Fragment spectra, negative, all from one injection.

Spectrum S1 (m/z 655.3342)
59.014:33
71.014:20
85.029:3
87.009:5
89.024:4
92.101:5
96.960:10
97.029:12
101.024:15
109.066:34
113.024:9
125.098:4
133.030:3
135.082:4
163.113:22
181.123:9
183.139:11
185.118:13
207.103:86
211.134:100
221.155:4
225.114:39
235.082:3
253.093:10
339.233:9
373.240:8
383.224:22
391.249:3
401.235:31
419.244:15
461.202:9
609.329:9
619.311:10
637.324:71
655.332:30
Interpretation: Ion formula probably C33H51O13-. CE 27.5.
Assigned peaks: 655.332: C33H51O13- precursor; 637.324: C33H49O12- (H2O lost); 609.329: C32H49O11- (CH2O2 lost); 461.202: C21H33O11- (C12H18O2 lost); 419.244: C24H35O6-; 401.235: C24H33O5-; 383.224: C24H31O4-; 373.240: C23H33O4-; 339.233: C23H31O2-; 253.093: C9H17O8-; 225.114: C12H17O4-; 211.134: C12H19O3-; 207.103: C12H15O3-; 185.118: C10H17O3-; 183.139: C11H19O2-; 181.123: C11H17O2-; 163.113: C11H15O-; 125.098: C8H13O-; 113.024: C5H5O3-; 109.066: C7H9O-; 101.024: C4H5O3-; 97.029: C5H5O2-; 89.024: C3H5O3-; 87.009: C3H3O3-; 71.014: C3H3O2-; 59.014: C2H3O2-

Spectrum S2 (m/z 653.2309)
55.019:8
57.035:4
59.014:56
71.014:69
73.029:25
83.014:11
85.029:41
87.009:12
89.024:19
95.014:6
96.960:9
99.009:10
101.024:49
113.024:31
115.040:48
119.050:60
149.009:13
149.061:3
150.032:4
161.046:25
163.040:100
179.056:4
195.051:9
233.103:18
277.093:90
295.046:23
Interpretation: Ion formula probably C27H41O18-. CE 27.5.
Assigned peaks: 295.046: C13H11O8-; 277.093: C11H17O8-; 233.103: C10H17O6-; 195.051: C6H11O7-; 163.040: C9H7O3-; 161.046: C6H9O5-; 149.009: C4H5O6-; 119.050: C8H7O-; 115.040: C5H7O3-; 113.024: C5H5O3-; 101.024: C4H5O3-; 99.009: C4H3O3-; 95.014: C5H3O2-; 89.024: C3H5O3-; 87.009: C3H3O3-; 85.029: C4H5O2-; 83.014: C4H3O2-; 73.029: C3H5O2-; 71.014: C3H3O2-; 59.014: C2H3O2-; 55.019: C3H3O-

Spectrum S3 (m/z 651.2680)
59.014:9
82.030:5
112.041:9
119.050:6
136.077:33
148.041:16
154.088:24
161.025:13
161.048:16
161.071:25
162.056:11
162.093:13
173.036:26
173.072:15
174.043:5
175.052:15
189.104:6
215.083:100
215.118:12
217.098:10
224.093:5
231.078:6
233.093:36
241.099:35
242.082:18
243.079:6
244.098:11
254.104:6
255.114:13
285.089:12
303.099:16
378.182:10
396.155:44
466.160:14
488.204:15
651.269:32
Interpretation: Small ions: 154.088 C8H12NO2-, 136.077 C8H10NO-, 112.041 C5H6NO2-, 82.030 C4H4NO-, 59.014 C2H3O2-. No confident formula. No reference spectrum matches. CE 27.5.

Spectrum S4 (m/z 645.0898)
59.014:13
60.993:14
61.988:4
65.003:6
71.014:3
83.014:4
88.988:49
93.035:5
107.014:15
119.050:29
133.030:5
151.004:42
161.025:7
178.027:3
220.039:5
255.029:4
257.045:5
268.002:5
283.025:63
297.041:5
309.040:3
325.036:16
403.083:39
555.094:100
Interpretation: Formula candidates: C32H21O15- (98% of fragment height). The first would be C32H22O15 as [M-H]-. Under C32H21O15-: fragment formulas: 555.094 C30H19O11-, 403.083 C23H15O7-, 325.036 C17H9O7-, 297.041 C16H9O6-, 257.045 C14H9O5-, 161.025 C9H5O3-, 133.030 C8H5O2-, 119.050 C8H7O-, 93.035 C6H5O-, 88.988 C2HO4-, 65.003 C4HO-, 60.993 CHO3-, 59.014 C2H3O2-. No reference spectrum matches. CE 27.5.

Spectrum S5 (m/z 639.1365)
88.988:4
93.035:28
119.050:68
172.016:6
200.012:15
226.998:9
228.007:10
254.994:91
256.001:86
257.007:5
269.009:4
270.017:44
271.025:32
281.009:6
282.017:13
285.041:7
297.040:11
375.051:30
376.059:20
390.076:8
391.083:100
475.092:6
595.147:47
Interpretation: Ion C31H27O15-, likely [M-H]- of C31H28O15; structure open. CE 27.5.
Assigned peaks: 595.147: C30H27O13- (CO2 lost); 391.083: C22H15O7-; 376.059: C21H12O7-•; 375.051: C21H11O7-; 297.040: C16H9O6-; 285.041: C15H9O6-; 119.050: C8H7O-; 93.035: C6H5O-; 88.988: C2HO4-

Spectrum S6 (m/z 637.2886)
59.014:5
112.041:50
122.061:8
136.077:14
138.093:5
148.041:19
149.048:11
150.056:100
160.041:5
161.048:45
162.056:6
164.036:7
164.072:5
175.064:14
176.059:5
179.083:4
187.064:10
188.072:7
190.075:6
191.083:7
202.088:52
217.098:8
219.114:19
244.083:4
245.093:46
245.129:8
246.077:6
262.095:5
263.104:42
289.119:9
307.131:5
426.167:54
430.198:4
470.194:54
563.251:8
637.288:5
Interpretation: Small ions: 138.093 C8H12NO-, 136.077 C8H10NO-, 122.061 C7H8NO-, 112.041 C5H6NO2-, 59.014 C2H3O2-. No confident formula. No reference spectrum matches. CE 27.5.

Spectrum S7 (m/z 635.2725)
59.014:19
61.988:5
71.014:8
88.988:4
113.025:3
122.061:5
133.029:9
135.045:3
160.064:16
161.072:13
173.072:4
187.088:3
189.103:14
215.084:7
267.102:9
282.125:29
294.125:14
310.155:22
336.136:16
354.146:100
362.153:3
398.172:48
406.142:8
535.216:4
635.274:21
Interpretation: Small ions: 71.014 C3H3O2-, 59.014 C2H3O2-. No confident formula. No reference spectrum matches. CE 27.5.

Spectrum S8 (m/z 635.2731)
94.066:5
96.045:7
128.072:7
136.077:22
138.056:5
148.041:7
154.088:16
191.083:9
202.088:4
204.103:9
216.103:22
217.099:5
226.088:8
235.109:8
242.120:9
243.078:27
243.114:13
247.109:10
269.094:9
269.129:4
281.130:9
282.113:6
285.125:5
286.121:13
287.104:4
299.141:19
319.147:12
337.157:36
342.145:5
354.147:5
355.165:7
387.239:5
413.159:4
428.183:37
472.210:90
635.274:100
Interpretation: Small ions: 154.088 C8H12NO2-, 138.056 C7H8NO2-, 136.077 C8H10NO-, 128.072 C6H10NO2-, 96.045 C5H6NO-, 94.066 C6H8N-. No confident formula. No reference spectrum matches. CE 27.5.

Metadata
Species named by the depositors: Alsophila spinulosa
Mass spectrometer: Q Exactive
Project: Reference metabolome of Alsophila spinulosa, several tissues, redundant spectra removed
